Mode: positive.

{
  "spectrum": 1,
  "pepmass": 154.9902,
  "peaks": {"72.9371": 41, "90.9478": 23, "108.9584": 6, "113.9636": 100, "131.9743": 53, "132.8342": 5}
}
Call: Likely inorganic or metal-containing ion. Retention 15.1 min.

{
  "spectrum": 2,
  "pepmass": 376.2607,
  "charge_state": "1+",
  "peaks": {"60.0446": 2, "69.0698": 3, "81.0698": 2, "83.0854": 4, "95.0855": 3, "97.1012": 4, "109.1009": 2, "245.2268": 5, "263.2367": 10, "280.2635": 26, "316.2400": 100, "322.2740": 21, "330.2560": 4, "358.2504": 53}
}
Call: Best ion formula, uncertain: C20H39ClNO3+. Retention 14.7 min.
Peak assignments: 97.1012 = C7H13+ | 245.2268 = C18H29+ (C2H10ClNO3 lost) | 263.2367 = C18H31O+ (C2H8ClNO2 lost) | 280.2635 = C18H34NO+ (C2H5ClO2 lost) | 316.2400 = C18H35ClNO+ (C2H4O2 lost) | 322.2740 = C20H36NO2+ (H3ClO lost) | 358.2504 = C20H37ClNO2+ (H2O lost)

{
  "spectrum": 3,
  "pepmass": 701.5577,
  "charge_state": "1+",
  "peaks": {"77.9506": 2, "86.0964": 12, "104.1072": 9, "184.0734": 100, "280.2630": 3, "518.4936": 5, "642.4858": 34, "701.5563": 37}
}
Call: Probably SM 34:2;O2, C39H77N2O6P, as [M+H]+. Retention 14.5 min.
Peak assignments: 86.0964 = C5H12N+ | 104.1072 = C5H14NO+ | 184.0734 = C5H15NO4P+ | 518.4936 = C34H64NO2+ (C5H14NO4P lost) | 642.4858 = C36H69NO6P+ (C3H9N lost) | 701.5563 = C39H78N2O6P+ precursor

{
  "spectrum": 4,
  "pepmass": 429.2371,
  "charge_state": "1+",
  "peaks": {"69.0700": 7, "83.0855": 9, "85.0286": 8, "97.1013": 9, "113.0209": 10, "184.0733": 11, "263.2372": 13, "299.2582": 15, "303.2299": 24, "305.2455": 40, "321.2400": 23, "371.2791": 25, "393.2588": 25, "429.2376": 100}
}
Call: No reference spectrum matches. Formula: undetermined. Low-mass fragments fit 97.1013 C7H13+, 85.0286 C4H5O2+, 83.0855 C6H11+, 69.0700 C5H9+. Retention 14.8 min.

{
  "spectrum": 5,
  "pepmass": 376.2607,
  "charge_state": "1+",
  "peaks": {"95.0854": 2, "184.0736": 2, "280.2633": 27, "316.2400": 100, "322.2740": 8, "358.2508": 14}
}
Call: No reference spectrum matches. Tentative formulas, best first: C19H39NO4P+ (70% of fragment height). The first would be C19H38NO4P as [M+H]+. Assuming C19H39NO4P+: fragments: 358.2508 C19H37NO3P+, 280.2633 C18H34NO+. Neutral losses: H2O to 358.2508, C2H4O2 to 316.2400. Retention 14.9 min.

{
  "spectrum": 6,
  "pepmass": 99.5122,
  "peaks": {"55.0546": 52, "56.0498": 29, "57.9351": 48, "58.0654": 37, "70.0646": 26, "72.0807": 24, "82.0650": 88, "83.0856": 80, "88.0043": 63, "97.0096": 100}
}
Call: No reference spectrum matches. Formula: undetermined. Retention 15.3 min.

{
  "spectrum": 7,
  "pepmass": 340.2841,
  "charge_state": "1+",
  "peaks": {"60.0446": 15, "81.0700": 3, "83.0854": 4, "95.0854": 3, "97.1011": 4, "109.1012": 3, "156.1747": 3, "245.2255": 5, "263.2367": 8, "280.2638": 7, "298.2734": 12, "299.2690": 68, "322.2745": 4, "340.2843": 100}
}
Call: Composition C20H38NO3+; not identified further. Retention 15.3 min.

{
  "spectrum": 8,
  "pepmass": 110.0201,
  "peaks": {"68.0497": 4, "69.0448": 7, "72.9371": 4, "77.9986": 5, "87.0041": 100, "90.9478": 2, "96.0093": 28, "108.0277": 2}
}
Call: Reads as magnesium adduct ion (MgC2H4N3O+). This scan alone may not settle the call. Retention 14.5 min.

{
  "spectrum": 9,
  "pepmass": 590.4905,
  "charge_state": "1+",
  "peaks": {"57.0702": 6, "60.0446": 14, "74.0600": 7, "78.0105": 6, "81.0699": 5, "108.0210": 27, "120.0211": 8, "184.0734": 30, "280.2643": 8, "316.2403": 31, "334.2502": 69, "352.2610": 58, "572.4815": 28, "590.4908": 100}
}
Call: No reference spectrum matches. Tentative formulas, best first: C33H69NO5P+ (92% of fragment height); C34H69ClNO4+ (92% of fragment height). The first would be C33H68NO5P as [M+H]+. Assuming C33H69NO5P+: fragment formulas: 572.4815 C33H67NO4P+, 352.2610 C17H39NO4P+, 334.2502 C17H37NO3P+, 280.2643 C18H34NO+, 184.0734 C5H15NO4P+, 81.0699 C6H9+, 74.0600 C3H8NO+, 60.0446 C2H6NO+, 57.0702 C4H9+. Neutral losses: H2O to 572.4815. Retention 15.2 min.

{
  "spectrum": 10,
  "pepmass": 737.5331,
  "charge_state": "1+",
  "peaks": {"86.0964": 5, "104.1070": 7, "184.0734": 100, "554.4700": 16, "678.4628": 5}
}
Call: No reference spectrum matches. Formula: undetermined. Low-mass fragments fit 104.1070 C5H14NO+, 86.0964 C5H12N+. Retention 14.7 min.

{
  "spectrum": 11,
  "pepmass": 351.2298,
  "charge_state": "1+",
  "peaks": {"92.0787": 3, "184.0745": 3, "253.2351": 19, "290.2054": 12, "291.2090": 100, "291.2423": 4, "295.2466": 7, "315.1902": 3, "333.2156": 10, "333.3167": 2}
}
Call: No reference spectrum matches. Tentative formulas, best first: C17H36O5P+ (30% of fragment height). Neutral losses: C2H4O2 to 291.2090. Retention 14.4 min.

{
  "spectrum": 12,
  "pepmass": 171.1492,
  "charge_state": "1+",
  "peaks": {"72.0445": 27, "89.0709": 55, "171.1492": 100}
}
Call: Tentatively 3-Cyclohexyl-1,1-dimethylurea, CN(C)C(=O)NC1CCCCC1 or a related isomer (C9H18N2O, [M+H]+). Retention 15.1 min.
Candidates for C9H18N2O [M+H]+, with the chance of each: 3-Cyclohexyl-1,1-dimethylurea, CN(C)C(=O)NC1CCCCC1 0.33 | something else 0.67
Peak assignments: 72.0445 = C3H6NO+ (C6H13N lost) | 89.0709 = C3H9N2O+ (C6H10 lost) | 171.1492 = C9H19N2O+ precursor

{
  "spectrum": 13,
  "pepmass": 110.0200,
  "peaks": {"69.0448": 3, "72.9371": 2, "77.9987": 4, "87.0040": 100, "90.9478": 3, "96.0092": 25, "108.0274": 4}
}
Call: Reads as magnesium adduct ion (MgC2H4N3O+). Retention 14.7 min.

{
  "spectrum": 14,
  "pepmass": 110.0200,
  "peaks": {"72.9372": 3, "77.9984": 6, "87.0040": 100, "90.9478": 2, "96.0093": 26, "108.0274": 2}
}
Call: Reads as magnesium adduct ion (MgC2H4N3O+). Retention 14.8 min.

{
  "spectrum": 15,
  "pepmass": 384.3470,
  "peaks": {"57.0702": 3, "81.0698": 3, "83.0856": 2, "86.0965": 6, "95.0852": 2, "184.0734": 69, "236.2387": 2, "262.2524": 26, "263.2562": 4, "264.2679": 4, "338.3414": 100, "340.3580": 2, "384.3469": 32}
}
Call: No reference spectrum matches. Formula: undetermined. Neutral losses: CH2O2 to 338.3414. Low-mass fragments fit 86.0965 C5H12N+. Retention 15.0 min.

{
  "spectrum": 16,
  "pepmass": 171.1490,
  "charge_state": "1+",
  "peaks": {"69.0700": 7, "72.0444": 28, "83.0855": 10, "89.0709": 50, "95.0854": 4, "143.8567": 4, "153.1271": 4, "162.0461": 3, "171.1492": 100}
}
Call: Ion C9H19N2O+, likely [M+H]+ of C9H18N2O; structure open. Retention 14.9 min.
Candidates for C9H18N2O [M+H]+, with the chance of each: 3-Cyclohexyl-1,1-dimethylurea, CN(C)C(=O)NC1CCCCC1 0.27 | something else 0.73
Peak assignments: 69.0700 = C5H9+ (C4H10N2O lost) | 72.0444 = C3H6NO+ (C6H13N lost) | 83.0855 = C6H11+ (C3H8N2O lost) | 89.0709 = C3H9N2O+ (C6H10 lost) | 95.0854 = C7H11+ (C2H8N2O lost) | 171.1492 = C9H19N2O+ precursor

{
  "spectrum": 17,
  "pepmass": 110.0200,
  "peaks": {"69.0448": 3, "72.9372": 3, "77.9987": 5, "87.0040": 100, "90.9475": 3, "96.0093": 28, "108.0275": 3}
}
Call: Reads as magnesium adduct ion (MgC2H4N3O+). Retention 15.1 min.

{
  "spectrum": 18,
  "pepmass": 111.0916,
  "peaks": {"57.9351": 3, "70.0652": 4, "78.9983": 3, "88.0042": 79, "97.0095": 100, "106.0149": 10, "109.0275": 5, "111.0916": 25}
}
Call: Composition C6H11N2+; not identified further. This scan alone may not settle the call. Much of the strong signal is not assigned to this ion. Retention 15.4 min.

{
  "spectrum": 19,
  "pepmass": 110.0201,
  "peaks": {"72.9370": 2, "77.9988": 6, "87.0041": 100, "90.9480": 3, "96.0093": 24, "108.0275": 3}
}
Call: Reads as magnesium adduct ion (MgC2H4N3O+). Retention 14.4 min.

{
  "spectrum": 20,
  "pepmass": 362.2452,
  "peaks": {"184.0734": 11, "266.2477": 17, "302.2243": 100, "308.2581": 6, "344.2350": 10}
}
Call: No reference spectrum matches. Tentative formulas, best first: C18H37NO4P+ (85% of fragment height). The first would be C18H36NO4P as [M+H]+. Assuming C18H37NO4P+: main product ions: 344.2350 C18H35NO3P+, 266.2477 C17H32NO+, 184.0734 C5H15NO4P+. Neutral losses: H2O to 344.2350, C2H4O2 to 302.2243. Retention 14.6 min.

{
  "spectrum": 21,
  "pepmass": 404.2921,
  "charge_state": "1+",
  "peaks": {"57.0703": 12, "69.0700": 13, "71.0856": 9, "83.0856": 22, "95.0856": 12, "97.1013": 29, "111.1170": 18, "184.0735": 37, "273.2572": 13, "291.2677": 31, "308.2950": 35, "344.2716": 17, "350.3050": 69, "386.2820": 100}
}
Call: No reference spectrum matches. Tentative formulas, best first: C22H43ClNO3+ (100% of fragment height). Neutral losses: H2O to 386.2820, C2H4O2 to 344.2716. Low-mass fragments fit 111.1170 C8H15+, 97.1013 C7H13+, 95.0856 C7H11+, 83.0856 C6H11+, 71.0856 C5H11+, 69.0700 C5H9+, 57.0703 C4H9+. Retention 15.0 min.

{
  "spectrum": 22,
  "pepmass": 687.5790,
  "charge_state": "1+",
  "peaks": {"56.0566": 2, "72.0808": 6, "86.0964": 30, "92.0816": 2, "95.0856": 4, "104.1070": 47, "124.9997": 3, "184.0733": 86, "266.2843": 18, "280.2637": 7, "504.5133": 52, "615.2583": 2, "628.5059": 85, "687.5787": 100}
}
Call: Probably SM 34:0;O2, C39H81N2O6P, as [M+H-H2O]+. Retention 14.9 min.
Peak assignments: 72.0808 = C4H10N+ | 86.0964 = C5H12N+ | 95.0856 = C7H11+ | 104.1070 = C5H14NO+ | 184.0733 = C5H15NO4P+ | 266.2843 = C18H36N+ | 280.2637 = C18H34NO+ | 504.5133 = C34H66NO+ (C5H14NO4P lost) | 628.5059 = C36H71NO5P+ (C3H9N lost) | 687.5787 = C39H80N2O5P+ precursor

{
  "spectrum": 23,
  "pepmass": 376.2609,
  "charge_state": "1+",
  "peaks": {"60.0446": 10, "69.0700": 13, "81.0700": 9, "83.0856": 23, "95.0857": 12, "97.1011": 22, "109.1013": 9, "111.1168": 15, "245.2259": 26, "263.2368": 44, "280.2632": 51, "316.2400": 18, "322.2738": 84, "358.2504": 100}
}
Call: Best ion formula, uncertain: C20H39ClNO3+. Retention 14.5 min.
Peak assignments: 60.0446 = C2H6NO+ | 69.0700 = C5H9+ | 81.0700 = C6H9+ | 83.0856 = C6H11+ | 95.0857 = C7H11+ | 97.1011 = C7H13+ | 109.1013 = C8H13+ | 111.1168 = C8H15+ | 245.2259 = C18H29+ (C2H10ClNO3 lost) | 263.2368 = C18H31O+ (C2H8ClNO2 lost) | 280.2632 = C18H34NO+ (C2H5ClO2 lost) | 316.2400 = C18H35ClNO+ (C2H4O2 lost) | 322.2738 = C20H36NO2+ (H3ClO lost) | 358.2504 = C20H37ClNO2+ (H2O lost)

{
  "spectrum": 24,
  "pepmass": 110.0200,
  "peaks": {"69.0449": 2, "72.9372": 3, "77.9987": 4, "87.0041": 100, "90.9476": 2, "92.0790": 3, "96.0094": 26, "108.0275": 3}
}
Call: Reads as magnesium adduct ion (MgC2H4N3O+). Retention 15.2 min.

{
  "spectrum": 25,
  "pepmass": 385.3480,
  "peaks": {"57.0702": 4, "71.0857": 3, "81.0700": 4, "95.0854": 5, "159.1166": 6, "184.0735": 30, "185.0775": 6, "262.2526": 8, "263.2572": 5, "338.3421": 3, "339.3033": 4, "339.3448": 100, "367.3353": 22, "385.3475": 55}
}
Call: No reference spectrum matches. Formula: undetermined. Low-mass fragments fit 159.1166 C12H15+, 95.0854 C7H11+. Retention 15.1 min.

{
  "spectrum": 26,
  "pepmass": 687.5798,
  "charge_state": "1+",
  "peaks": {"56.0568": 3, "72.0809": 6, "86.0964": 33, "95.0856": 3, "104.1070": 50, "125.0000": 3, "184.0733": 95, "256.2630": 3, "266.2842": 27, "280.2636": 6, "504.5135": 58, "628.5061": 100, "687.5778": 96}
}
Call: Probably SM 34:0;O2, C39H81N2O6P, as [M+H-H2O]+. Retention 14.7 min.
Peak assignments: 72.0809 = C4H10N+ | 86.0964 = C5H12N+ | 104.1070 = C5H14NO+ | 184.0733 = C5H15NO4P+ | 266.2842 = C18H36N+ | 280.2636 = C18H34NO+ | 504.5135 = C34H66NO+ (C5H14NO4P lost) | 628.5061 = C36H71NO5P+ (C3H9N lost) | 687.5778 = C39H80N2O5P+ precursor

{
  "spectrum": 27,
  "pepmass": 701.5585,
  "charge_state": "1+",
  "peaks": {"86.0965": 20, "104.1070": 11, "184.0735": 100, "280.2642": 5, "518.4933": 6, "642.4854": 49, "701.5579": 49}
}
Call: Probably SM 34:2;O2, C39H77N2O6P, as [M+H]+. Retention 14.7 min.
Peak assignments: 86.0965 = C5H12N+ | 104.1070 = C5H14NO+ | 184.0735 = C5H15NO4P+ | 280.2642 = C18H34NO+ | 518.4933 = C34H64NO2+ (C5H14NO4P lost) | 642.4854 = C36H69NO6P+ (C3H9N lost) | 701.5579 = C39H78N2O6P+ precursor

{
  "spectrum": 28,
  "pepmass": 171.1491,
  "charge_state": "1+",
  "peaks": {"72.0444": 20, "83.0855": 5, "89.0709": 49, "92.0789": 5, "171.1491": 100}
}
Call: Tentatively 3-Cyclohexyl-1,1-dimethylurea, CN(C)C(=O)NC1CCCCC1 or a related isomer (C9H18N2O, [M+H]+). Retention 15.3 min.
Candidates for C9H18N2O [M+H]+, with the chance of each: 3-Cyclohexyl-1,1-dimethylurea, CN(C)C(=O)NC1CCCCC1 0.33 | something else 0.67
Peak assignments: 72.0444 = C3H6NO+ (C6H13N lost) | 83.0855 = C6H11+ (C3H8N2O lost) | 89.0709 = C3H9N2O+ (C6H10 lost) | 171.1491 = C9H19N2O+ precursor

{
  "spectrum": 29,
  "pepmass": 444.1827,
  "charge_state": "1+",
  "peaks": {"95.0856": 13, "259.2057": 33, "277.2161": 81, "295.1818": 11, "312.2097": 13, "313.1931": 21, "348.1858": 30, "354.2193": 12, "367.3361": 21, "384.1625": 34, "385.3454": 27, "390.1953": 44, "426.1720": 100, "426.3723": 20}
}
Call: Best ion formula, uncertain: C20H37Cl3NO3+. Retention 14.6 min.
Peak assignments: 95.0856 = C7H11+ | 295.1818 = C18H28ClO+ (C2H9Cl2NO2 lost) | 312.2097 = C18H31ClNO+ (C2H6Cl2O2 lost) | 313.1931 = C18H30ClO2+ (C2H7Cl2NO lost) | 348.1858 = C18H32Cl2NO+ (C2H5ClO2 lost) | 384.1625 = C18H33Cl3NO+ (C2H4O2 lost) | 390.1953 = C20H34Cl2NO2+ (H3ClO lost) | 426.1720 = C20H35Cl3NO2+ (H2O lost)

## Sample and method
Source: Homo sapiens
Material: vaginal fluid
Method: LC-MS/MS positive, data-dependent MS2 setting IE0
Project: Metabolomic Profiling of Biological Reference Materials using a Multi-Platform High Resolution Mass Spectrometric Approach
Tags: Metabolomics, Biofluid
